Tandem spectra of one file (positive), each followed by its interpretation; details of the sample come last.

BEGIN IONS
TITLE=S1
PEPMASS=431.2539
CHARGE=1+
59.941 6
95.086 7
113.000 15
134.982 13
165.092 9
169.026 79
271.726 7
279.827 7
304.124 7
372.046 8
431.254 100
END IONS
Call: Tentative composition C24H35N2O5+. A better scan would help confirm this. Elutes at 7.6 min.

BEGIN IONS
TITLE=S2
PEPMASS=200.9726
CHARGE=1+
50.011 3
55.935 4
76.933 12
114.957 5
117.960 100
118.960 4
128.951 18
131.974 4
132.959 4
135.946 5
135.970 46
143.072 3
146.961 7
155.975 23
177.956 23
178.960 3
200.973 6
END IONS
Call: Reads as inorganic or metal-containing ion. Confidence 0.80. Elutes at 7.6 min.

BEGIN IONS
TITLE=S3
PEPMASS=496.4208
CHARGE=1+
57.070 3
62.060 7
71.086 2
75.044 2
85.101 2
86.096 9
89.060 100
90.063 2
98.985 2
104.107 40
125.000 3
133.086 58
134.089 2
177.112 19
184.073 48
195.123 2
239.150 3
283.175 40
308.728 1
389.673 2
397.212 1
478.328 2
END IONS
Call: By mass alone: 133.086 C6H13O3+, 104.107 C5H14NO+, 89.060 C4H9O2+, 86.096 C5H12N+, 62.060 C2H8NO+. Possible markers: 133.086 (polyethylene glycol unit), 104.107 (choline), 89.060 (polyethylene glycol unit). No formula scored well. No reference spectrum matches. Elutes at 7.8 min.

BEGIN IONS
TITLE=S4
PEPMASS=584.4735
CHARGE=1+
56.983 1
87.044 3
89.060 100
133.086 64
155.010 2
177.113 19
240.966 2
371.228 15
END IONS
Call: [M+NH4]+ of C30H62O9; a weak lead is CCCCCCCCCCCCCCOCCOCCOCCOCCOCCOCCOCCOCCO or something close to it. Class: Organooxygen compounds. Confidence 0.60. Elutes at 7.7 min.
Ranked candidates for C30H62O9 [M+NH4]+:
CCCCCCCCCCCCCCOCCOCCOCCOCCOCCOCCOCCOCCO: 60%
something else: 40%
Assigned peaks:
89.060 C4H9O2+
133.086 C6H13O3+
177.113 C8H17O4+
371.228 C16H35O9+

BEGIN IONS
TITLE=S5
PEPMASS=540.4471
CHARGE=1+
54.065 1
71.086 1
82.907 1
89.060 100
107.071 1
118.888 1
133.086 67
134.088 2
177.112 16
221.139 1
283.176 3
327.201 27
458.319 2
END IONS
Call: [M+NH4]+ of C28H58O8; a weak lead is CCCCCCCCCCCCCCOCCOCCOCCOCCOCCOCCOCCO or something close to it. Class: Organooxygen compounds. Confidence 0.61. Elutes at 7.7 min.
Ranked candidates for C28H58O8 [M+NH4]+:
CCCCCCCCCCCCCCOCCOCCOCCOCCOCCOCCOCCO: 61%
something else: 39%
Assigned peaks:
327.201 C14H31O8+

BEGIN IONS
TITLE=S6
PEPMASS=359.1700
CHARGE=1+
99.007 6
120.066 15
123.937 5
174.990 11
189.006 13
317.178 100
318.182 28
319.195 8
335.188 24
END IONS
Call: Reads as iron adduct ion (FeC17H35O2S+). A better scan would help confirm this. Confidence 0.80. Elutes at 7.5 min.

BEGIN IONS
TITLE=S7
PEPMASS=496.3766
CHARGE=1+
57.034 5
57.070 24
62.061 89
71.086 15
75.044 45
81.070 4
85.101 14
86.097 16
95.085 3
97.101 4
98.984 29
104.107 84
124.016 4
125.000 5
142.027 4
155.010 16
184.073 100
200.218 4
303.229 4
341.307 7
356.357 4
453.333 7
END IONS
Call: Tentatively the lipid LPC O-17:0 (C25H54NO6P, [M+H]+). Confidence 0.58. Elutes at 7.6 min.
Assigned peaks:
57.034 C3H5O+
57.070 C4H9+
62.061 C2H8NO+
71.086 C5H11+
75.044 C3H7O2+
85.101 C6H13+
86.097 C5H12N+
98.984 H4O4P+
104.107 C5H14NO+
124.016 C2H7NO3P+
125.000 C2H6O4P+
142.027 C2H9NO4P+
155.010 C3H8O5P+
184.073 C5H15NO4P+
453.333 C23H50O6P+ loss of C2H5N

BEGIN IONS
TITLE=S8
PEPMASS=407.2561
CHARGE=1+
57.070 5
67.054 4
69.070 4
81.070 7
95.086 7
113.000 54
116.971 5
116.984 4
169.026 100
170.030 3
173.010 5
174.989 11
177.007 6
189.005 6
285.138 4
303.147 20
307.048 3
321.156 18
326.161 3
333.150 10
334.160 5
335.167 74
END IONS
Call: Tentative composition C25H36NaO3+. Another ion of the same compound would help confirm this. Confidence 0.67. Elutes at 7.6 min.
Assigned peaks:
57.070 C4H9+
67.054 C5H7+
81.070 C6H9+
95.086 C7H11+
169.026 C9H6NaO2+

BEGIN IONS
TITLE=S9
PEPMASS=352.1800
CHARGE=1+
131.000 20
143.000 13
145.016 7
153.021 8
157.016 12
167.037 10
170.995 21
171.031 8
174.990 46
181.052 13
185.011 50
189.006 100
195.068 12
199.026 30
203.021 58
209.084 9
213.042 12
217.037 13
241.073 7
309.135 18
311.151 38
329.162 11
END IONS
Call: Reads as metal adduct ion. Confidence 0.76. Elutes at 7.7 min.

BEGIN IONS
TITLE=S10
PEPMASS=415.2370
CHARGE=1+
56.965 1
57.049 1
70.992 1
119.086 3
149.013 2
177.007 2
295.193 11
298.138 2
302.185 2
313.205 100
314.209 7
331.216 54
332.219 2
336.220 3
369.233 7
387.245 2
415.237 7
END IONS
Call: Formula candidates: C19H35N4O4S+, score 0.16. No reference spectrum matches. Elutes at 7.6 min.

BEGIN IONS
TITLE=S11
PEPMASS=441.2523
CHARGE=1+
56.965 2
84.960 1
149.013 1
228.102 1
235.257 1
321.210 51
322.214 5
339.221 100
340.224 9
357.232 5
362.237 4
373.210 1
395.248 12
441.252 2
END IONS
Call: Losses from the precursor: CH2O2 to 395.248. Formula candidates: C21H37N4O4S+, score 0.49; C20H43O6P2+, score 0.38. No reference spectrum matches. Elutes at 7.8 min.

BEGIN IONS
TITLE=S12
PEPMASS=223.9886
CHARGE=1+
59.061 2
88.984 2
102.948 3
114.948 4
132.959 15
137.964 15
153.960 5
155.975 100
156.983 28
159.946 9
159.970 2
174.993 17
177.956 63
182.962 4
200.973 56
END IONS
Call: Reads as inorganic or metal-containing ion. Confidence 0.80. Elutes at 7.6 min.

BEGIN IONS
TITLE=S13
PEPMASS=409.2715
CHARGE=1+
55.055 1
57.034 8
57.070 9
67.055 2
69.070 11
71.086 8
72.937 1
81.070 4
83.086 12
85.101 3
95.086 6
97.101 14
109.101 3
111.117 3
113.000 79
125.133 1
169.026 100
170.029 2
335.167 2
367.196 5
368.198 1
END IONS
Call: Likely formula C20H41O6P ([M+H]+, ion C20H42O6P+). Confidence 0.90. Elutes at 7.7 min.
Ranked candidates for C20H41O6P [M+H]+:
CCCCCCCCCCCCCCCC1OCC(COP(=O)(O)OC)O1 (in silico): 19%
something else: 81%
Assigned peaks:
57.034 C3H5O+
57.070 C4H9+
69.070 C5H9+
71.086 C5H11+
83.086 C6H11+
95.086 C7H11+
97.101 C7H13+
113.000 CH6O4P+
169.026 C4H10O5P+

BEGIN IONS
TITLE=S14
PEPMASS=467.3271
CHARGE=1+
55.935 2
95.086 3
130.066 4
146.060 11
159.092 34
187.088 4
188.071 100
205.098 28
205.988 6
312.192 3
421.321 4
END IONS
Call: Tentatively the lipid FA 18:2 amide of tryptophan (C29H42N2O3, [M+H]+). Confidence 0.68. Elutes at 7.6 min.
Assigned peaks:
146.060 C9H8NO+
159.092 C10H11N2+
188.071 C11H10NO2+
205.098 C11H13N2O2+
421.321 C28H41N2O+ loss of CH2O2

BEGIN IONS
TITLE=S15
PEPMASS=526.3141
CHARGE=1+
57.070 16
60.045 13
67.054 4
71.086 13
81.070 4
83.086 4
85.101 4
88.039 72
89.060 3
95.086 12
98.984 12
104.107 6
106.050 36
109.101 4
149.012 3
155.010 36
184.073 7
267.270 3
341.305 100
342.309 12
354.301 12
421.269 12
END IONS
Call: Tentatively the lipid LPS 18:0 (C24H48NO9P, [M+H]+). Confidence 0.68. Elutes at 7.7 min.
Assigned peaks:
57.070 C4H9+
60.045 C2H6NO+
71.086 C5H11+
88.039 C3H6NO2+
95.086 C7H11+
98.984 H4O4P+
104.107 C5H14NO+
106.050 C3H8NO3+
109.101 C8H13+
155.010 C3H8O5P+
184.073 C5H15NO4P+
341.305 C21H41O3+ loss of C3H8NO6P
354.301 C21H40NO3+ loss of C3H9O6P

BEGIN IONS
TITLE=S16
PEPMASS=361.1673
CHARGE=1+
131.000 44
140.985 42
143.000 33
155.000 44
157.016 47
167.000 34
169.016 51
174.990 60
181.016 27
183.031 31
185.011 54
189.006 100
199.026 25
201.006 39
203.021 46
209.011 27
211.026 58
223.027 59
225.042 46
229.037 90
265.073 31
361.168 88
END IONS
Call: Reads as metal adduct ion. Confidence 0.87. Elutes at 7.8 min.

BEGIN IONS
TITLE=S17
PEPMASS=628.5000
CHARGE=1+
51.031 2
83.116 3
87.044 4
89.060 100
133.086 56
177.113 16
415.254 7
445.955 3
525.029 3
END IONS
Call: [M+NH4]+ of C32H66O10; a weak lead is CCCCCCCCCCCCCCOCCOCCOCCOCCOCCOCCOCCOCCOCCO or something close to it. Class: Organooxygen compounds. Confidence 0.66. Elutes at 7.7 min.
Ranked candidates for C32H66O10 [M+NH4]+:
CCCCCCCCCCCCCCOCCOCCOCCOCCOCCOCCOCCOCCOCCO: 66%
something else: 34%
Assigned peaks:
87.044 C4H7O2+
89.060 C4H9O2+
133.086 C6H13O3+
177.113 C8H17O4+
415.254 C18H39O10+

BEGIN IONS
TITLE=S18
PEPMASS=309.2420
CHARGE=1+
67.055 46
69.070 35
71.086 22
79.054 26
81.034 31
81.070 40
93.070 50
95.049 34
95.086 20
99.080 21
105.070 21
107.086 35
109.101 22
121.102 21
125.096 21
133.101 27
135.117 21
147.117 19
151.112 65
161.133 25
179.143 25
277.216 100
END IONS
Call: Tentatively the lipid FA 18:3;O methyl ester (C19H32O3, [M+H]+). Confidence 0.63. Elutes at 7.5 min.
Assigned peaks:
67.055 C5H7+
69.070 C5H9+
71.086 C5H11+
79.054 C6H7+
81.034 C5H5O+
81.070 C6H9+
93.070 C7H9+
95.049 C6H7O+
95.086 C7H11+
99.080 C6H11O+
105.070 C8H9+
107.086 C8H11+
109.101 C8H13+
121.102 C9H13+ loss of C10H20O3
125.096 C8H13O+ loss of C11H20O2
133.101 C10H13+ loss of C9H20O3
135.117 C10H15+ loss of C9H18O3
147.117 C11H15+ loss of C8H18O3
151.112 C10H15O+ loss of C9H18O2
161.133 C12H17+ loss of C7H16O3
179.143 C12H19O+ loss of C7H14O2
277.216 C18H29O2+ loss of CH4O

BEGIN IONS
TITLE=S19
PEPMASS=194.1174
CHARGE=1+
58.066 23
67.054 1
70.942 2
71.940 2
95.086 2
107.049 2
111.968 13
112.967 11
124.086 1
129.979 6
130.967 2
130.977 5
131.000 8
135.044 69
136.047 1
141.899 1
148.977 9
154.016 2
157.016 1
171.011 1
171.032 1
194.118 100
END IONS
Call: Likely formula C11H16NO2 ([M]+, ion C11H16NO2+). Confidence 0.73. Elutes at 7.6 min.
Ranked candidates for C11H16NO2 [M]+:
(4-carboxyphenyl)methyl-trimethylazanium, C[N+](C)(C)Cc1ccc(C(=O)O)cc1: 51%
something else: 49%
Assigned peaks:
58.066 C3H8N+ loss of C8H8O2
135.044 C8H7O2+ loss of C3H9N
194.118 C11H16NO2+ precursor

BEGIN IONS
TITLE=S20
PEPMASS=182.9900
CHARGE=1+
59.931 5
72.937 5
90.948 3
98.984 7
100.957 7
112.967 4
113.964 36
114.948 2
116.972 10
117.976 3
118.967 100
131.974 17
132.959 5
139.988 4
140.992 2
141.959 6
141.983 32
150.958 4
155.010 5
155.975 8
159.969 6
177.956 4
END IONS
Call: Reads as inorganic or metal-containing ion. Confidence 0.80. Elutes at 7.5 min.

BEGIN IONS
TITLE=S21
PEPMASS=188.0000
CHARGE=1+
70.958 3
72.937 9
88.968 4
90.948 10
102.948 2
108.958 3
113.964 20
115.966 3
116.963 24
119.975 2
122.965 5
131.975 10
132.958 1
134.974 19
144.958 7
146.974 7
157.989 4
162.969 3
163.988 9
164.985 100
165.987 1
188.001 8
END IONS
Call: Reads as inorganic or metal-containing ion. Confidence 0.80. Elutes at 7.6 min.

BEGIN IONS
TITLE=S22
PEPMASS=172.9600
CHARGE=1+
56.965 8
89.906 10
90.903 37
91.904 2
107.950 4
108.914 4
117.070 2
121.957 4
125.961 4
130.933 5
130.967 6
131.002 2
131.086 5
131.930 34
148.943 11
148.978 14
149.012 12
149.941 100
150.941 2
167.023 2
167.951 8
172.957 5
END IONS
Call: Reads as inorganic or metal-containing ion. Confidence 0.80. Elutes at 7.7 min.

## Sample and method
Sample origin: Mus musculus
Acquired on: Q Exactive
Extract: methanol-water (1:1)
Method: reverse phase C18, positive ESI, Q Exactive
Material: ileum
Title: ABX 3D Mouse Plates 1-16
Accession: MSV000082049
